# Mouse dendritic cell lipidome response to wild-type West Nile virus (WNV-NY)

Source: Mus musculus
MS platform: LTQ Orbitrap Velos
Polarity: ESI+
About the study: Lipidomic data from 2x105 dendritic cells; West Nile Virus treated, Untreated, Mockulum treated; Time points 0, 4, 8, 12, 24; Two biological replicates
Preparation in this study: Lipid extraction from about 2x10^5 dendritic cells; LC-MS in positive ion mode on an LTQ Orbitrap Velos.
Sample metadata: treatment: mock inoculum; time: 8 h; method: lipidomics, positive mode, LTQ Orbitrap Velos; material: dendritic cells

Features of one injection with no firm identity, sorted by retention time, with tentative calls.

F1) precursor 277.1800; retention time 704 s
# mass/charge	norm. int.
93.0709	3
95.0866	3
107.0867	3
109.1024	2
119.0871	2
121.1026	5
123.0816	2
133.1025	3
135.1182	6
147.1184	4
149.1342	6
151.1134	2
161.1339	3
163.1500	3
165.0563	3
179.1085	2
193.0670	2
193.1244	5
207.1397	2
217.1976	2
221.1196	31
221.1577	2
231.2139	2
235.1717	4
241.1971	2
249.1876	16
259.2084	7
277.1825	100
Losses from the precursor: CO to 249.1876, C2H2O to 235.1717, C4H8 to 221.1196. Ranked ion formulas (unconfirmed): C17H25O3+, score 0.63. Assuming C17H25O3+: peaks explained: 249.1876 C16H25O2+, 235.1717 C15H23O2+, 221.1577 C14H21O2+, 221.1196 C13H17O3+, 207.1397 C13H19O2+, 193.1244 C12H17O2+, 179.1085 C11H15O2+, 165.0563 C9H9O3+, 163.1500 C12H19+, 161.1339 C12H17+, 151.1134 C10H15O+, 149.1342 C11H17+, 147.1184 C11H15+, 135.1182 C10H15+, 133.1025 C10H13+, 123.0816 C8H11O+, 121.1026 C9H13+, 119.0871 C9H11+, 109.1024 C8H13+, 107.0867 C8H11+, 95.0866 C7H11+, 93.0709 C7H9+. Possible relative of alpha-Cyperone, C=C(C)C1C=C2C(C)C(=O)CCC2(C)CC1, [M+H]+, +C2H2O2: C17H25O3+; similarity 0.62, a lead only.

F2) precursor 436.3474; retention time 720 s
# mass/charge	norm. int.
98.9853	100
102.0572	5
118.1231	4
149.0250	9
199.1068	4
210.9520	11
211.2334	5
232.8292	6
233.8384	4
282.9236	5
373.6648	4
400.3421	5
Ion formula probably C26H46NO4+. Some main peaks are unassigned, so the spectrum may be mixed.

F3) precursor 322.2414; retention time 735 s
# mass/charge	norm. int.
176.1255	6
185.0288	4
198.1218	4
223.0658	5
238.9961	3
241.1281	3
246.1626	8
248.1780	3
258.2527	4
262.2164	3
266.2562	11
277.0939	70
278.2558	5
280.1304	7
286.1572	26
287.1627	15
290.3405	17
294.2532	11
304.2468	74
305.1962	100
Composition C19H32NO3+; not identified further. A better scan would help confirm this. Some main peaks are unassigned, so the spectrum may be mixed.

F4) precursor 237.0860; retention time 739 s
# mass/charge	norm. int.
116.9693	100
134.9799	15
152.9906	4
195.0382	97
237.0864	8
Probably not a sample metabolite as such: calcium adduct ion, CaC8H21O3S+.

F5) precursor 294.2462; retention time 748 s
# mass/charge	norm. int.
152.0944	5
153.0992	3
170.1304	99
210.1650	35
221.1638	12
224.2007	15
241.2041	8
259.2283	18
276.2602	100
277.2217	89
Ion formula probably C18H32NO2+. A better scan would help confirm this.
Peaks:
- 277.2217 C18H29O2+ (NH3 lost)

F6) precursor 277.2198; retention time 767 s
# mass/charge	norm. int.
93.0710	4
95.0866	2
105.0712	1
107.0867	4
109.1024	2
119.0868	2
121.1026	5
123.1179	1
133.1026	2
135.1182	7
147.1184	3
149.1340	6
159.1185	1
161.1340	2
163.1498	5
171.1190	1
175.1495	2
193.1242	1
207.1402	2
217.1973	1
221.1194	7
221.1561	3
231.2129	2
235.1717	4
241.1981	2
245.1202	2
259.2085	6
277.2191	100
Ion formula probably C18H29O2+.
Peaks:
- 93.0710 C7H9+
- 95.0866 C7H11+
- 105.0712 C8H9+
- 107.0867 C8H11+
- 109.1024 C8H13+
- 119.0868 C9H11+
- 121.1026 C9H13+
- 123.1179 C9H15+
- 133.1026 C10H13+
- 135.1182 C10H15+
- 147.1184 C11H15+
- 149.1340 C11H17+
- 159.1185 C12H15+
- 161.1340 C12H17+
- 163.1498 C12H19+
- 175.1495 C13H19+
- 193.1242 C12H17O2+ (C6H12 lost)
- 207.1402 C13H19O2+ (C5H10 lost)
- 217.1973 C16H25+ (C2H4O2 lost)
- 221.1561 C14H21O2+ (C4H8 lost)
- 231.2129 C17H27+ (CH2O2 lost)
- 235.1717 C15H23O2+ (C3H6 lost)
- 241.1981 C18H25+ (2 H2O lost)
- 259.2085 C18H27O+ (H2O lost)
- 277.2191 precursor

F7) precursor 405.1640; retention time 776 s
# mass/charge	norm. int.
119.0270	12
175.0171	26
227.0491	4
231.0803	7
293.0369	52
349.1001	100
Losses from the precursor: C4H8 to 349.1001. Ranked ion formulas (unconfirmed): C19H25N4O4S+, score 0.09; C24H22FN2O3+, score 0.08.

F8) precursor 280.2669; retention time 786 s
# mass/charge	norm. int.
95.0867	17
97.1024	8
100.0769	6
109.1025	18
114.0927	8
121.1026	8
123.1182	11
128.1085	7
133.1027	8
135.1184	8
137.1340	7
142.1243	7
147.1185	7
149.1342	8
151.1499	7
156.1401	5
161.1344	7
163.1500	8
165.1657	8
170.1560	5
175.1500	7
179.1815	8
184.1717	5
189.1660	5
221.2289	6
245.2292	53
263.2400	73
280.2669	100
A weak lead: FA 18:2 amide, C18H33NO, [M+H]+.
Peaks:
- 95.0867 C7H11+
- 97.1024 C7H13+
- 100.0769 C5H10NO+
- 109.1025 C8H13+
- 114.0927 C6H12NO+
- 121.1026 C9H13+
- 123.1182 C9H15+
- 128.1085 C7H14NO+
- 133.1027 C10H13+
- 135.1184 C10H15+
- 137.1340 C10H17+
- 142.1243 C8H16NO+
- 147.1185 C11H15+
- 149.1342 C11H17+
- 151.1499 C11H19+
- 156.1401 C9H18NO+
- 163.1500 C12H19+
- 165.1657 C12H21+
- 170.1560 C10H20NO+
- 179.1815 C13H23+
- 184.1717 C11H22NO+ (C7H12 lost)
- 221.2289 C16H29+ (C2H5NO lost)
- 245.2292 C18H29+ (H2O + NH3 lost)
- 263.2400 C18H31O+ (NH3 lost)
- 280.2669 precursor

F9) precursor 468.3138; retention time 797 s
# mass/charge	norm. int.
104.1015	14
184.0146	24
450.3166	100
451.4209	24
Composition C22H47NO7P+; not identified further. A better scan would help confirm this. Some main peaks are unassigned, so the spectrum may be mixed.

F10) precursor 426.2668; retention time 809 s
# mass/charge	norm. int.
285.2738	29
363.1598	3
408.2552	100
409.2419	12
[M+H]+ of C26H35NO4; best candidate, uncertain: Piriprost, CCCCCC(O)C=CC1c2cc(CCCCC(=O)O)n(-c3ccccc3)c2CC1O.
Candidates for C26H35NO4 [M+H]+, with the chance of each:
- 0.56 Piriprost, CCCCCC(O)C=CC1c2cc(CCCCC(=O)O)n(-c3ccccc3)c2CC1O
- 0.44 something else
Peaks:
- 408.2552 C26H34NO3+ (H2O lost)
- 409.2419 C26H33O4+ (NH3 lost)

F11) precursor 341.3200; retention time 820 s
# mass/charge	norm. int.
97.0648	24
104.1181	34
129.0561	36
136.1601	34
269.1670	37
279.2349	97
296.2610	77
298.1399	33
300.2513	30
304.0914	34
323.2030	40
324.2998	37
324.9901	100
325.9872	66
Losses from the precursor: C2H7N to 296.2610. Low-mass fragments fit 104.1181 C4H14N3+.

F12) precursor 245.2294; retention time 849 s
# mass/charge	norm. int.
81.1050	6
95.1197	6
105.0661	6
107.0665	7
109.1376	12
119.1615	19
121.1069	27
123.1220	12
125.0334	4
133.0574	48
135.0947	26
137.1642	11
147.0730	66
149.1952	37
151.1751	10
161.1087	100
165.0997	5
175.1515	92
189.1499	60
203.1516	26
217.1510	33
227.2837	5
Ion formula probably C18H29+. May be an in-source fragment. Some main peaks are unassigned, so the spectrum may be mixed.

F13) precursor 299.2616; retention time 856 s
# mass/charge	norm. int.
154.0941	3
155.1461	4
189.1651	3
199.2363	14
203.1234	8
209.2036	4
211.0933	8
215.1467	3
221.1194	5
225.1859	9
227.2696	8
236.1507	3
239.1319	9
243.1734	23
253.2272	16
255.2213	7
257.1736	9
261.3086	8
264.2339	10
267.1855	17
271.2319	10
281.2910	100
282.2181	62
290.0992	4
Ion formula probably C18H35O3+. A better scan would help confirm this. Some main peaks are unassigned, so the spectrum may be mixed.

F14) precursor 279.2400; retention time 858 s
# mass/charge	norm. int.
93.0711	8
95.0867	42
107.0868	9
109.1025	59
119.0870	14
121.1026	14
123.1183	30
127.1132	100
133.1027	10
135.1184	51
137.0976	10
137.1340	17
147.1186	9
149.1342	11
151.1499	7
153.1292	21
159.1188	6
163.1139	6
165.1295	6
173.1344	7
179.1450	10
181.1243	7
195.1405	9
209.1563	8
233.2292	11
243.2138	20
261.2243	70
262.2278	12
Not annotated.

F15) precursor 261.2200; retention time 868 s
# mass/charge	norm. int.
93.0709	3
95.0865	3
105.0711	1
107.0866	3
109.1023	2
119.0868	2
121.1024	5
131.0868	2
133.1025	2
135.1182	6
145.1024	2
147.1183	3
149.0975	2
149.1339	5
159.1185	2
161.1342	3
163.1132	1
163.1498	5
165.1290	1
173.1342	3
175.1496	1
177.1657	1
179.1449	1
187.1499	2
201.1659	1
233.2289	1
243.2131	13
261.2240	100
Ion C18H29O+, likely [M+H]+ of C18H28O; structure open.
Peaks:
- 93.0709 C7H9+
- 95.0865 C7H11+
- 105.0711 C8H9+
- 107.0866 C8H11+
- 109.1023 C8H13+
- 119.0868 C9H11+
- 121.1024 C9H13+
- 131.0868 C10H11+
- 133.1025 C10H13+
- 135.1182 C10H15+
- 145.1024 C11H13+
- 147.1183 C11H15+
- 149.0975 C10H13O+
- 149.1339 C11H17+
- 159.1185 C12H15+
- 161.1342 C12H17+
- 163.1132 C11H15O+ (C7H14 lost)
- 163.1498 C12H19+ (C6H10O lost)
- 165.1290 C11H17O+ (C7H12 lost)
- 173.1342 C13H17+ (C5H12O lost)
- 175.1496 C13H19+ (C5H10O lost)
- 177.1657 C13H21+ (C5H8O lost)
- 179.1449 C12H19O+ (C6H10 lost)
- 187.1499 C14H19+ (C4H10O lost)
- 201.1659 C15H21+ (C3H8O lost)
- 233.2289 C17H29+ (CO lost)
- 243.2131 C18H27+ (H2O lost)
- 261.2240 precursor

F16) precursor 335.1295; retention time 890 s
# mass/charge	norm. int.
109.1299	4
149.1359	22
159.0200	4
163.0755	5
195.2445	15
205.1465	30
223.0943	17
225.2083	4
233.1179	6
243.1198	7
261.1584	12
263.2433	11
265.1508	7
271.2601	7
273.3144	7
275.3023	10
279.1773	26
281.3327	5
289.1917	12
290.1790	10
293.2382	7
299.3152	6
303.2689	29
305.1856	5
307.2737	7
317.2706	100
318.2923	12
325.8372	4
Ion formula probably C19H20NaO4+. This ion alone may not settle the call. Some main peaks are unassigned, so the spectrum may be mixed.

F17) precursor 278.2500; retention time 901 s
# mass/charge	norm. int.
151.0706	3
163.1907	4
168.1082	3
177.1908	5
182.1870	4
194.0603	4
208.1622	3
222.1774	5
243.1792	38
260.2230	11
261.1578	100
Composition C18H32NO+; not identified further. A better scan would help confirm this. Some main peaks are unassigned, so the spectrum may be mixed.

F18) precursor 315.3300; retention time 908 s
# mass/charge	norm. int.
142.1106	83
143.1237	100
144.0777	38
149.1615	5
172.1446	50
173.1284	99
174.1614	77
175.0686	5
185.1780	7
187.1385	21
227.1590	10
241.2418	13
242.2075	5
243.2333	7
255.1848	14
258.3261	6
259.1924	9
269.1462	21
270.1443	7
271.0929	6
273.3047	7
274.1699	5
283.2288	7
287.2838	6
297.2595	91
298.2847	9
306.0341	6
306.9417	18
Not annotated.

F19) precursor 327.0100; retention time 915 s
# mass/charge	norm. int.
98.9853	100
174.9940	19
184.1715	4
Ion formula probably C9H19Cl3O4P+.
